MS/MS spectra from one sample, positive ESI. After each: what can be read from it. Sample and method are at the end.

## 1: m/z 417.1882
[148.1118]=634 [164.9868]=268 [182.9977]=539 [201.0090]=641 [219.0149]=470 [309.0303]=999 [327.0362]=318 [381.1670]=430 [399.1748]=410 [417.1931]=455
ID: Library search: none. No confident formula. Neutral losses: 2 H2O to 381.1670. Fragments with one fitting formula: 148.1118 C10H14N+. RT 85 s.

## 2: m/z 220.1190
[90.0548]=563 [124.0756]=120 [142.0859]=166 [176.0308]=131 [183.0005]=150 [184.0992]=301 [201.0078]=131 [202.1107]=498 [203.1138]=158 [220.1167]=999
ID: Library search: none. No confident formula. Fragments with one fitting formula: 90.0548 C3H8NO2+. RT 86 s.

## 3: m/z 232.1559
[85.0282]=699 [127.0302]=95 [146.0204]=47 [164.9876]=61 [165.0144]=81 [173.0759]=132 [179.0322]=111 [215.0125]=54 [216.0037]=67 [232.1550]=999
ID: Best ion formula, uncertain: C11H22NO4+. Estimated probability 0.56. RT 86 s.
Peaks:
232.1550 precursor
85.0282 C4H5O2+

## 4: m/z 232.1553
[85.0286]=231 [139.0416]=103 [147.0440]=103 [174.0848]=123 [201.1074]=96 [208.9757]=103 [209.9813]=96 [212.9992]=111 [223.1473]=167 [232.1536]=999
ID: Ion formula C11H22NO4+; adduct and structure open. A better scan would help confirm this. RT 87 s.

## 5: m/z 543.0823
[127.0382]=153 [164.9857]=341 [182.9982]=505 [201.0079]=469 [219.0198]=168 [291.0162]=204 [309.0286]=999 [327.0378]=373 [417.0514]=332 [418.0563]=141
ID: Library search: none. No confident formula. RT 89 s.

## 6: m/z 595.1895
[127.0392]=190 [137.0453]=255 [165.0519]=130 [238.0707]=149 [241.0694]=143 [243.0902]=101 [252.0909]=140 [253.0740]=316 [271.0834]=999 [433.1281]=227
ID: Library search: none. No confident formula. Neutral losses: C12H20O10 to 271.0834. Fragments with one fitting formula: 127.0392 C6H7O3+. RT 89 s.

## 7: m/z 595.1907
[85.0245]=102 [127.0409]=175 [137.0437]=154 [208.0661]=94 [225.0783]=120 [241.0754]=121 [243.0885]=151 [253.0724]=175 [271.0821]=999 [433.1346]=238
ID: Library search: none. No confident formula. Neutral losses: C12H20O10 to 271.0821. RT 90 s.

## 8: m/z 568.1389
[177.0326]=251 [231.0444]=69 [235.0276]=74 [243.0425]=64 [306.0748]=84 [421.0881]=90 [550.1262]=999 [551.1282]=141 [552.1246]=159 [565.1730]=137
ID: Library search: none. Tentative formulas, best first: C24H24F2N3O11+ (score 0.20, explains 67%); C21H25F3N3O12+ (score 0.18, explains 67%). Neutral losses: H2O to 550.1262. RT 91 s.

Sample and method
Organism or sample type: Mus musculus
MS platform: Bruker impact HD (Q-TOF)
Preparation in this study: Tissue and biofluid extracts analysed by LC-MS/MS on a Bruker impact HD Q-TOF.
Material: maternal liver
Treatment: saline (vehicle control)
Time: embryonic day 17.5
Title: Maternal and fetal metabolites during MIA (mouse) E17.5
Keywords: Microbiome, pregnancy, fetomaternal
Repository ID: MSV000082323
